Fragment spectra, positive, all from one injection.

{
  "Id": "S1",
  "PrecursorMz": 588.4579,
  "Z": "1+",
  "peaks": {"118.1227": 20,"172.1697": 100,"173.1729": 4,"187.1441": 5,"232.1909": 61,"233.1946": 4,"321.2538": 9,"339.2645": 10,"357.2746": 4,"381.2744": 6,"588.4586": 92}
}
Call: Fragments with one fitting formula: 172.1697 C10H22NO+, 118.1227 C6H16NO+. Ranked ion formulas (unconfirmed): C31H62N3O7+ (score 0.38, explains 85%). tR 380 s.

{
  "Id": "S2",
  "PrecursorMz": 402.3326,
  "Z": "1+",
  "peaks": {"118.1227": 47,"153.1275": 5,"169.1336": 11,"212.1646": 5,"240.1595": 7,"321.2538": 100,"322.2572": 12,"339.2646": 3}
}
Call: Fragments with one fitting formula: 169.1336 C9H17N2O+, 153.1275 C10H17O+, 118.1227 C6H16NO+. Ranked ion formulas (unconfirmed): C21H44N3O4+ (score 0.18, explains 80%). tR 372 s.

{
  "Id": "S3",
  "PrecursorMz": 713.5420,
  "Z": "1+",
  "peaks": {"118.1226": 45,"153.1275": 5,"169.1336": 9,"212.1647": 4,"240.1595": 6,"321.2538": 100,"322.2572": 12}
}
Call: [2M+H]+ of C19H36N2O4; best candidate, uncertain: CCCCCCCC=CC(=O)NC(CO)C(=O)NC(CO)CC(C)C. This ion alone may not settle the call. Confidence 0.54. tR 373 s.
Peaks: 321.2538 C19H33N2O2+ | 240.1595 C13H22NO3+ | 212.1647 C12H22NO2+ | 169.1336 C9H17N2O+ | 153.1275 C10H17O+ | 118.1226 C6H16NO+

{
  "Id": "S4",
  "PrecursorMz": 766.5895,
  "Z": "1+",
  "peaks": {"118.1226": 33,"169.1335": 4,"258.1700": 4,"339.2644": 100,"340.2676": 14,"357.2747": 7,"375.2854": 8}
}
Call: Best ion formula, uncertain: C38H80N5O10+. This ion alone may not settle the call. Confidence 0.84. tR 321 s.
Peaks: 375.2854 C19H39N2O5+ | 357.2747 C19H37N2O4+ | 339.2644 C19H35N2O3+ | 258.1700 C13H24NO4+ | 118.1226 C6H16NO+

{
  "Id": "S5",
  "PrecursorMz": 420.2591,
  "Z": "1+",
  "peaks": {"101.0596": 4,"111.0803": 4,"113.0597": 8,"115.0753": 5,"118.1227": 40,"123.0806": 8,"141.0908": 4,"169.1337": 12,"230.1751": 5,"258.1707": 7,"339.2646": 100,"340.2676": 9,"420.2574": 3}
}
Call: Best ion formula, uncertain: C20H38NO8+. A better scan would help confirm this. tR 329 s.

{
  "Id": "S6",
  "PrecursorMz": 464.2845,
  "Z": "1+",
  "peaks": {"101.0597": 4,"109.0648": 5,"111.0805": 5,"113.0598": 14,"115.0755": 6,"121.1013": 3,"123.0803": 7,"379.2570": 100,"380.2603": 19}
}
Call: Best ion formula, uncertain: C22H42NO9+. A better scan would help confirm this. Confidence 0.85. tR 370 s.
Peaks: 123.0803 C8H11O+ | 115.0755 C6H11O2+ | 113.0598 C6H9O2+ | 111.0805 C7H11O+ | 109.0648 C7H9O+ | 101.0597 C5H9O2+

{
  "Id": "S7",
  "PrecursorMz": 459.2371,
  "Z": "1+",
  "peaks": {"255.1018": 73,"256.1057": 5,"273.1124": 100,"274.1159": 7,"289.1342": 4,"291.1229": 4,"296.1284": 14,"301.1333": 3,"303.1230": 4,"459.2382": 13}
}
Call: Best ion formula, uncertain: C26H35O7+. Confidence 0.51. tR 323 s.
Peaks: 459.2382 C26H35O7+ (precursor) | 303.1230 C17H19O5+ | 291.1229 C16H19O5+ | 273.1124 C16H17O4+ | 255.1018 C16H15O3+

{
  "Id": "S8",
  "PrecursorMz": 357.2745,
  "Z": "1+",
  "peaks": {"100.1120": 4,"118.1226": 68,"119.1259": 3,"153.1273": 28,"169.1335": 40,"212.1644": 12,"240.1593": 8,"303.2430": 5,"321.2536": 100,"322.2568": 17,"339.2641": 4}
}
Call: [M+H]+ of C19H36N2O4; best candidate, uncertain: CCCCCCCC=CC(=O)NC(CO)C(=O)NC(CO)CC(C)C. Likely class: Carboxylic acids and derivatives. Confidence 0.63. tR 375 s.
Peaks: 339.2641 C19H35N2O3+ loss of H2O | 321.2536 C19H33N2O2+ loss of 2 H2O | 303.2430 C19H31N2O+ loss of 3 H2O | 240.1593 C13H22NO3+ | 212.1644 C12H22NO2+ | 169.1335 C9H17N2O+ | 153.1273 C10H17O+ | 118.1226 C6H16NO+
Possible structures for C19H36N2O4 [M+H]+ (probability): CCCCCCCC=CC(=O)NC(CO)C(=O)NC(CO)CC(C)C, p=0.63 | something else, p=0.37

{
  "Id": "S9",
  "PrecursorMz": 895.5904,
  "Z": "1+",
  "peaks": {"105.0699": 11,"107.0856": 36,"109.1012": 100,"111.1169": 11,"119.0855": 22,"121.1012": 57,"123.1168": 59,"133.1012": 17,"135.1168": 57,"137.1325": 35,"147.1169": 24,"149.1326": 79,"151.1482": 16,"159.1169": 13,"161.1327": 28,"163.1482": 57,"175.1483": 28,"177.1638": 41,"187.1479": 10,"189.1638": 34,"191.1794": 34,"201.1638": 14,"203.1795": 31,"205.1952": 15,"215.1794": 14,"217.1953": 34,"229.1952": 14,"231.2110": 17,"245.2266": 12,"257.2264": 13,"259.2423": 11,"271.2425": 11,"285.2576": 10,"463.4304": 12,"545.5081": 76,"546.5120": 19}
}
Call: Fragments with one fitting formula: 163.1482 C12H19+, 161.1327 C12H17+, 159.1169 C12H15+, 151.1482 C11H19+, 149.1326 C11H17+, 147.1169 C11H15+, 137.1325 C10H17+, 135.1168 C10H15+, 133.1012 C10H13+, 123.1168 C9H15+, 121.1012 C9H13+, 119.0855 C9H11+, 111.1169 C8H15+, 109.1012 C8H13+, 107.0856 C8H11+, 105.0699 C8H9+. tR 367 s.

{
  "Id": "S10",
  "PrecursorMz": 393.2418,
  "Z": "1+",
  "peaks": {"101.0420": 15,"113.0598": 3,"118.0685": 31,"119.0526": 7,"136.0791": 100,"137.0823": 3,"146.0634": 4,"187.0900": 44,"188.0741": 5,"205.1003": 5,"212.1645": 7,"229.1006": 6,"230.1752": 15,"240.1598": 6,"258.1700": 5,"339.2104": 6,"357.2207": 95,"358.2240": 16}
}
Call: Precursor loses 2 H2O to 357.2207. Ranked ion formulas (unconfirmed): C18H37N2O5S+ (score 0.14, explains 88%). tR 295 s.

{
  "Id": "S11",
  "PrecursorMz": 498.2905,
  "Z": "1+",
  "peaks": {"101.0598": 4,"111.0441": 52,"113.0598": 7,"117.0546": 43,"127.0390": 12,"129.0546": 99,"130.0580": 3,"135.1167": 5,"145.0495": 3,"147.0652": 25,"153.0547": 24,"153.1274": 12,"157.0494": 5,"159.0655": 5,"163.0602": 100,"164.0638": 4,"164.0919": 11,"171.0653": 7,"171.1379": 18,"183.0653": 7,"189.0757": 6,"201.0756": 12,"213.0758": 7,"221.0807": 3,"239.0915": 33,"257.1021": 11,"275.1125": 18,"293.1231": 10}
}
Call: Tentatively CCCCCCCC(CC(=O)O)OC1OC(C)C(O)C(O)C1OC1OC(C)C(O)C(O)C1O or a related isomer (C22H40O11, [M+NH4]+). Confidence 0.51. tR 296 s.
Peaks: 293.1231 C12H21O8+ | 257.1021 C12H17O6+ | 239.0915 C12H15O5+ | 213.0758 C10H13O5+ | 201.0756 C9H13O5+ | 189.0757 C8H13O5+ | 183.0653 C9H11O4+ | 171.1379 C10H19O2+ | 171.0653 C8H11O4+ | 164.0919 C6H14NO4+ | 163.0602 C6H11O5+ | 159.0655 C7H11O4+ | 157.0494 C7H9O4+ | 153.1274 C10H17O+ | 153.0547 C8H9O3+ | 147.0652 C6H11O4+ | 135.1167 C10H15+ | 129.0546 C6H9O3+ | 127.0390 C6H7O3+ | 117.0546 C5H9O3+ | 113.0598 C6H9O2+ | 111.0441 C6H7O2+ | 101.0598 C5H9O2+
Possible structures for C22H40O11 [M+NH4]+ (probability): CCCCCCCC(CC(=O)O)OC1OC(C)C(O)C(O)C1OC1OC(C)C(O)C(O)C1O, p=0.27 | something else, p=0.73

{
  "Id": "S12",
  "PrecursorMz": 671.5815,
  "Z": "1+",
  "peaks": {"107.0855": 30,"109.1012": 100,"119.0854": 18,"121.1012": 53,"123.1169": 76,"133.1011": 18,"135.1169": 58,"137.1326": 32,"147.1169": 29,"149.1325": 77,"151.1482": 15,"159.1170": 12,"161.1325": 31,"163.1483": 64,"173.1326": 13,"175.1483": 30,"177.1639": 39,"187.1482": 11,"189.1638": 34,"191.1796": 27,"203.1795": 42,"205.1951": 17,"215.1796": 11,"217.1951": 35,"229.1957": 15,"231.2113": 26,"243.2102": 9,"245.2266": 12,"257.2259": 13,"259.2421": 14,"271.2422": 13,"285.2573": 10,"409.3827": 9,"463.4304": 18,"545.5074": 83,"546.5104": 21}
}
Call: Ranked ion formulas (unconfirmed): C40H79O7+ (score 0.81, explains 90%). If right, neutral C40H78O7, [M+H]+. Under C40H79O7+: assigned ions: 285.2573 C21H33+, 271.2422 C20H31+, 259.2421 C19H31+, 257.2259 C19H29+, 245.2266 C18H29+, 243.2102 C18H27+, 231.2113 C17H27+, 229.1957 C17H25+, 217.1951 C16H25+, 215.1796 C16H23+, 205.1951 C15H25+, 203.1795 C15H23+, 191.1796 C14H23+, 189.1638 C14H21+, 187.1482 C14H19+, 177.1639 C13H21+, 175.1483 C13H19+, 173.1326 C13H17+, 163.1483 C12H19+, 161.1325 C12H17+, 159.1170 C12H15+, 151.1482 C11H19+, 149.1325 C11H17+, 147.1169 C11H15+, 137.1326 C10H17+, 135.1169 C10H15+, 133.1011 C10H13+, 123.1169 C9H15+, 121.1012 C9H13+, 119.0854 C9H11+, 109.1012 C8H13+, 107.0855 C8H11+. tR 381 s.

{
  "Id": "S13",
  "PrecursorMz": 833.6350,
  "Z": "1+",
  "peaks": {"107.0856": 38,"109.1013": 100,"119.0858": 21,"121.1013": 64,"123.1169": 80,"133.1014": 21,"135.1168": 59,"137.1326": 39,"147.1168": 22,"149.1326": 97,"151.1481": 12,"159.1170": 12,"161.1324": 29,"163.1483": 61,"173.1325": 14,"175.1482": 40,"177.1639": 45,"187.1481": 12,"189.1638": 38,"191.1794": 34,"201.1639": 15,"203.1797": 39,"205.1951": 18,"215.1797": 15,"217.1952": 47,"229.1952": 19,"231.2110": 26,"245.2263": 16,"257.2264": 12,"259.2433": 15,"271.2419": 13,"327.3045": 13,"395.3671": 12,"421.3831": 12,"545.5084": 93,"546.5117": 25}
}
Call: Fragments with one fitting formula: 173.1325 C13H17+, 163.1483 C12H19+, 161.1324 C12H17+, 159.1170 C12H15+, 151.1481 C11H19+, 149.1326 C11H17+, 147.1168 C11H15+, 137.1326 C10H17+, 135.1168 C10H15+, 133.1014 C10H13+, 123.1169 C9H15+, 121.1013 C9H13+, 119.0858 C9H11+, 109.1013 C8H13+, 107.0856 C8H11+. tR 342 s.

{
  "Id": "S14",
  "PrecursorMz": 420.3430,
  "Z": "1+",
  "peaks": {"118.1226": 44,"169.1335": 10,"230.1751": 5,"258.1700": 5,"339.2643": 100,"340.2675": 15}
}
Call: Ranked ion formulas (unconfirmed): C21H46N3O5+ (score 0.68, explains 81%). Under C21H46N3O5+: main product ions: 339.2643 C19H35N2O3+, 230.1751 C12H24NO3+, 169.1335 C9H17N2O+, 118.1226 C6H16NO+. tR 321 s.

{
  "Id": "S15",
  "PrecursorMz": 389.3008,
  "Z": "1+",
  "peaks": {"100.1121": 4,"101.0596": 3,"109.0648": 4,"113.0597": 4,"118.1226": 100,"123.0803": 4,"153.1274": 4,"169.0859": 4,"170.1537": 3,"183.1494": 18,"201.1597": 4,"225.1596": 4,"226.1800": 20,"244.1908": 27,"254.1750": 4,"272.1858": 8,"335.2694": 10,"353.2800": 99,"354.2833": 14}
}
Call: Precursor loses 2 H2O to 353.2800, 3 H2O to 335.2694. Ranked ion formulas (unconfirmed): C20H41N2O5+ (score 0.54, explains 89%). If right, neutral C20H40N2O5, [M+H]+. Under C20H41N2O5+: assigned ions: 353.2800 C20H37N2O3+, 335.2694 C20H35N2O2+, 272.1858 C14H26NO4+, 244.1908 C13H26NO3+, 226.1800 C13H24NO2+, 183.1494 C10H19N2O+, 153.1274 C10H17O+, 123.0803 C8H11O+, 118.1226 C6H16NO+, 113.0597 C6H9O2+, 109.0648 C7H9O+. tR 328 s.

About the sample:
Source: Variovorax sp. YR752
Mass spectrometer: Q Exactive
Sample metadata: extract: methanol-water (1:1); method: C18 reverse phase, positive mode, Q Exactive; material: culture supernatant; medium: R2A; strain: Variovorax sp. YR752
Project: Populus trees 153 microbial isolates
